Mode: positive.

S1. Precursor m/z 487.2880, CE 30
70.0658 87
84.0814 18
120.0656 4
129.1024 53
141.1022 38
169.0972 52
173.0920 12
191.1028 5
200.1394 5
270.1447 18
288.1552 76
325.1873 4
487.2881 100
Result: Ion C21H39N6O7+, likely [M+H]+ of C21H38N6O7; structure open. Estimated probability 0.80.
Annotated peaks: 70.0658 = C4H8N+ | 84.0814 = C5H10N+ | 120.0656 = C4H10NO3+ | 129.1024 = C6H13N2O+ | 141.1022 = C7H13N2O+ | 169.0972 = C8H13N2O2+ | 173.0920 = C7H13N2O3+ | 191.1028 = C7H15N2O4+ | 200.1394 = C9H18N3O2+ | 270.1447 = C12H20N3O4+ | 288.1552 = C12H22N3O5+ | 325.1873 = C15H25N4O4+ | 487.2881 = C21H39N6O7+ precursor
Chance of each structure for C21H38N6O7 [M+H]+: CC(N)C(=O)N1CCCC1C(=O)NC(CCCCN)C(=O)NC(C)C(=O)NC(C(=O)O)C(C)O (in silico) 0.11 | CC(N)C(=O)NC(C(=O)N1CCCC1C(=O)NC(C)C(=O)NC(CCCCN)C(=O)O)C(C)O (in silico) 0.04 | something else 0.85
